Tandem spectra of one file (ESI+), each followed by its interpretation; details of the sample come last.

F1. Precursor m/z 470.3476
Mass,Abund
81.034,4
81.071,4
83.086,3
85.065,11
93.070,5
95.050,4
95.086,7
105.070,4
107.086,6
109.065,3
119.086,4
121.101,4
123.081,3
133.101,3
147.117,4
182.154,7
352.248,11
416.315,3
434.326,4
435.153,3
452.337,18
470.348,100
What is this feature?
Tentatively CCCCC(O)C(O)C=CC=C(CCCCC1NC(C)CCCC1CC(=O)O)CC(O)CO or a related isomer (C26H47NO6, [M+H]+). (p = 0.51). Retention 6.3 min.
Peak formulas, by exact mass: 81.034: C5H5O+; 81.071: C6H9+; 83.086: C6H11+; 85.065: C5H9O+; 93.070: C7H9+; 95.050: C6H7O+; 95.086: C7H11+; 105.070: C8H9+; 107.086: C8H11+; 109.065: C7H9O+; 119.086: C9H11+; 123.081: C8H11O+; 147.117: C11H15+; 182.154: C11H20NO+; 352.248: C20H34NO4+; 434.326: C26H44NO4+ (loss of 2 H2O); 452.337: C26H46NO5+ (loss of H2O); 470.348: C26H48NO6+ (precursor)
Candidates for C26H47NO6 [M+H]+, with the chance of each: CCCCC(O)C(O)C=CC=C(CCCCC1NC(C)CCCC1CC(=O)O)CC(O)CO, p=34%; other, p=66%

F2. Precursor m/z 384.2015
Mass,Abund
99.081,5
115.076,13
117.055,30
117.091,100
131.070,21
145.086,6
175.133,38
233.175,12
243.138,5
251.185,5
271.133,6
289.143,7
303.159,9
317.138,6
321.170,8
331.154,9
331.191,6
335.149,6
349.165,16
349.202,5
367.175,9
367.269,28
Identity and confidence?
C19H30NO7+; most likely C19H26O7 as [M+NH4]+. No structure assigned. (p = 0.85). Retention 6.3 min.
Peak formulas, by exact mass: 99.081: C6H11O+; 115.076: C6H11O2+; 117.055: C5H9O3+; 117.091: C6H13O2+; 131.070: C6H11O3+; 145.086: C7H13O3+; 175.133: C9H19O3+; 233.175: C12H25O4+; 243.138: C16H19O2+; 271.133: C17H19O3+; 289.143: C17H21O4+ (loss of C2H9NO3); 303.159: C18H23O4+ (loss of CH7NO3); 317.138: C18H21O5+ (loss of CH9NO2); 321.170: C18H25O5+ (loss of CH5NO2); 331.154: C19H23O5+ (loss of 2 H2O + NH3); 335.149: C18H23O6+ (loss of CH7NO); 349.165: C19H25O6+ (loss of H2O + NH3); 367.175: C19H27O7+ (loss of NH3)

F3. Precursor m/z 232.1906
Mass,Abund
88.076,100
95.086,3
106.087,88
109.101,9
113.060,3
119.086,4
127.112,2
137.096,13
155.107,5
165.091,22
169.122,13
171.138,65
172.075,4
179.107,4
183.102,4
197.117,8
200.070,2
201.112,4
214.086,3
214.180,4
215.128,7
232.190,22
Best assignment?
Tentatively N,N-bis(2-hydroxyethyl)octanamide, CCCCCCCC(=O)N(CCO)CCO (C12H25NO3, [M+H]+). Likely class: Fatty Acyls. (p = 0.61). Retention 6.4 min.
Peak formulas, by exact mass: 88.076: C4H10NO+; 106.087: C4H12NO2+; 109.101: C8H13+; 137.096: C9H13O+ (loss of C3H13NO2); 155.107: C9H15O2+ (loss of C3H11NO); 169.122: C10H17O2+ (loss of C2H9NO); 171.138: C10H19O2+ (loss of C2H7NO); 214.180: C12H24NO2+ (loss of H2O); 232.190: C12H26NO3+ (precursor)
Candidates for C12H25NO3 [M+H]+, with the chance of each: N,N-bis(2-hydroxyethyl)octanamide, CCCCCCCC(=O)N(CCO)CCO, p=61%; other, p=39%

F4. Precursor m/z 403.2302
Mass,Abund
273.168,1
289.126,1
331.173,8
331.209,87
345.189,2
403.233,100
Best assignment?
Candidate ion formulas, none certain: C24H35O3S+ (score 0.87, explains 100%). If C24H35O3S+: peaks explained: 331.209 C21H31OS+, 331.173 C20H27O2S+. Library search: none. Retention 6.4 min.

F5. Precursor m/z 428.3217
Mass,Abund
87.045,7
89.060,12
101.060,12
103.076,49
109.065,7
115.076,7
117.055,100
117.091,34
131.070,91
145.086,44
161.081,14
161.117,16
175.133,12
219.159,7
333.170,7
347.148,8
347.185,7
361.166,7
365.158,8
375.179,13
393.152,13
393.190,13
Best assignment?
C20H46NO8+; most likely C20H42O8 as [M+NH4]+. No structure assigned. (p = 0.78). Retention 6.4 min.
Peak formulas, by exact mass: 87.045: C4H7O2+; 89.060: C4H9O2+; 101.060: C5H9O2+; 103.076: C5H11O2+; 109.065: C7H9O+; 115.076: C6H11O2+; 117.055: C5H9O3+; 117.091: C6H13O2+; 131.070: C6H11O3+; 145.086: C7H13O3+; 161.081: C7H13O4+; 161.117: C8H17O3+; 175.133: C9H19O3+; 219.159: C11H23O4+

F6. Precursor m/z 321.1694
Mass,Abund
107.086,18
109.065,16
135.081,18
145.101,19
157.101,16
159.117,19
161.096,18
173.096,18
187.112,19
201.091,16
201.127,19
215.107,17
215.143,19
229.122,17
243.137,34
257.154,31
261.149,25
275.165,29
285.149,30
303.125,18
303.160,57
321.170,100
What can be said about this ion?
C18H25O5+; most likely C18H24O5 as [M+H]+. No structure assigned. (p = 0.87). Retention 6.4 min.
Peak formulas, by exact mass: 107.086: C8H11+; 109.065: C7H9O+; 135.081: C9H11O+; 145.101: C11H13+; 157.101: C12H13+; 159.117: C12H15+; 161.096: C11H13O+; 173.096: C12H13O+; 187.112: C13H15O+; 201.091: C13H13O2+; 201.127: C14H17O+; 215.107: C14H15O2+; 215.143: C15H19O+; 229.122: C15H17O2+ (loss of C3H8O3); 243.137: C16H19O2+ (loss of C2H6O3); 257.154: C17H21O2+ (loss of CH2O2 + H2O); 261.149: C16H21O3+ (loss of C2H4O2); 275.165: C17H23O3+ (loss of CH2O2); 285.149: C18H21O3+ (loss of 2 H2O); 303.160: C18H23O4+ (loss of H2O); 321.170: C18H25O5+ (precursor)

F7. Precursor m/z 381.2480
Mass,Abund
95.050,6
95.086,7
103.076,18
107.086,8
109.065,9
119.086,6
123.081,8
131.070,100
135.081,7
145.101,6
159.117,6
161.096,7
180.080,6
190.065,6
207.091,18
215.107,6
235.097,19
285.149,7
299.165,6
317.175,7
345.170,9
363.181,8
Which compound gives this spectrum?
C18H37O8+; most likely C18H36O8 as [M+H]+. No structure assigned. A better scan would help confirm this. (p = 0.81). Retention 6.4 min.
Peak formulas, by exact mass: 95.050: C6H7O+; 95.086: C7H11+; 103.076: C5H11O2+; 107.086: C8H11+; 109.065: C7H9O+; 119.086: C9H11+; 123.081: C8H11O+; 131.070: C6H11O3+; 135.081: C9H11O+; 145.101: C11H13+; 159.117: C12H15+; 161.096: C11H13O+
Candidates for C18H36O8 [M+H]+, with the chance of each: CC(O)COC(C)COC(C)COC(C)COC(C)COC(C)C(=O)O (in silico), p=7%; CC(O)COC(C)COC(C)COC(C)C(=O)OC(C)COC(C)CO, p=4%; other, p=89%

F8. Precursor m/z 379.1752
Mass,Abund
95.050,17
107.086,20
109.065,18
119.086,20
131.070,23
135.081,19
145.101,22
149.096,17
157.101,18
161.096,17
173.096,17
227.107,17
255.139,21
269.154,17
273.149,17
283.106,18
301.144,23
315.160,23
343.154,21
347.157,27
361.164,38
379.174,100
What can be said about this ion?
C20H27O7+; most likely C20H26O7 as [M+H]+. No structure assigned. (p = 0.84). Retention 6.4 min.
Peak formulas, by exact mass: 95.050: C6H7O+; 107.086: C8H11+; 109.065: C7H9O+; 119.086: C9H11+; 131.070: C6H11O3+; 135.081: C9H11O+; 145.101: C11H13+; 149.096: C10H13O+; 157.101: C12H13+; 161.096: C11H13O+; 173.096: C12H13O+; 227.107: C15H15O2+; 255.139: C17H19O2+; 269.154: C18H21O2+; 273.149: C17H21O3+; 301.144: C18H21O4+ (loss of C2H6O3); 343.154: C20H23O5+ (loss of 2 H2O); 361.164: C20H25O6+ (loss of H2O); 379.174: C20H27O7+ (precursor)
Candidates for C20H26O7 [M+H]+, with the chance of each: Chaparrinone, CC1=CC(=O)C(O)C2(C)C1CC1OC(=O)CC3C(C)C(O)C4(O)OCC13C42, p=19%; COC1=C(CO)C2CC(=O)OC3CC4CCC(O)C(=O)C4(C)C(C1=O)C32C, p=7%; other, p=74%

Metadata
Source given for the study: environmental samples
Instrument: Q Exactive
Preparation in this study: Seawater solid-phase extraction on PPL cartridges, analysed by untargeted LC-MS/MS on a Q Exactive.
Material: coastal sea water DOM
Extract: PPL solid-phase extraction
Data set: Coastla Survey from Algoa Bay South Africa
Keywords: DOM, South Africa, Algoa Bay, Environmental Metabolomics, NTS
